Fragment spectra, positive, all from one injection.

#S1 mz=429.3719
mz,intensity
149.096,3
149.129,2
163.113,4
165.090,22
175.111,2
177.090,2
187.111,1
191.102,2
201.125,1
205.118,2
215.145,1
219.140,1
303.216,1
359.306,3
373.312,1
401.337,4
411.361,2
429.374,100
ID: The ion is C29H49O2+. A better scan would help confirm this. Retention 512 s.

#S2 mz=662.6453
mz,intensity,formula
252.275,2,
264.268,9,C18H34N+
266.289,2,
278.285,21,C19H36N+
282.277,2,
296.297,4,
439.377,4,
440.384,5,
461.367,4,
462.364,7,
626.624,10,C43H80NO+ (2 H2O lost)
644.632,100,C43H82NO2+ (H2O lost)
660.442,1,
662.644,42,precursor
ID: Tentatively the lipid Cer 43:2;O2 (C43H83NO3, [M+H]+). Retention 517 s.

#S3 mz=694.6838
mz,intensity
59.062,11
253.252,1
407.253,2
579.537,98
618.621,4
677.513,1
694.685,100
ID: Reads as inorganic or metal-containing ion. Retention 521 s.

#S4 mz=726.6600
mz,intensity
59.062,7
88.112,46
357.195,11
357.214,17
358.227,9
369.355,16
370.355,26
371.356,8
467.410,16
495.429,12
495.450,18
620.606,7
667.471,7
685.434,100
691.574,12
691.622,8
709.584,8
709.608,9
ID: Ion formula probably C44H88NO6+. A better scan would help confirm this. Retention 521 s.

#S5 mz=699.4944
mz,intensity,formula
135.116,2,
147.118,2,
161.133,3,
215.179,2,
243.210,2,
277.215,2,
368.334,2,
369.353,58,C27H45+
370.356,100,
371.360,3,
372.359,2,
564.476,3,
579.535,10,C35H72NaO4+
601.522,19,
646.570,10,
664.575,16,
682.582,4,
699.496,90,precursor
ID: Likely the lipid PA 34:0 (C37H73O8P, [M+Na]+). Retention 523 s.

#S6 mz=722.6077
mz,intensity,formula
59.062,3,
161.130,3,
243.209,3,
301.213,3,
319.227,2,
369.352,100,C27H45+
370.356,2,
371.354,3,
579.354,2,
607.571,7,
663.451,3,
669.547,2,
669.576,2,
687.558,6,
687.594,2,
705.499,14,
705.568,4,
722.610,36,precursor
ID: Likely the lipid CE 20:4;O2 (C47H76O4, [M+NH4]+). Retention 523 s.

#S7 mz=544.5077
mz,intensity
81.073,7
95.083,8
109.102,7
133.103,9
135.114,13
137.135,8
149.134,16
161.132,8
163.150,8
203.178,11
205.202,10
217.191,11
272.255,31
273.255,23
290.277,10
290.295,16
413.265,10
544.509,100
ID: Fragments with one fitting formula: 161.132 C12H17+. No confident formula. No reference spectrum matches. Retention 525 s.

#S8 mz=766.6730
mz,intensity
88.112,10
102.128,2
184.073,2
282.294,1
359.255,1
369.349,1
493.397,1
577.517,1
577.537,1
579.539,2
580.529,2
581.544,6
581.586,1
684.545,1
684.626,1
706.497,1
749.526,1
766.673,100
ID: Fragments with one fitting formula: 102.128 C6H16N+, 88.112 C5H14N+. No confident formula. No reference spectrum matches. Retention 526 s.

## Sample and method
Method: reversed-phase LC-MS positive mode QTOF
Run type: pooled QC
Dataset: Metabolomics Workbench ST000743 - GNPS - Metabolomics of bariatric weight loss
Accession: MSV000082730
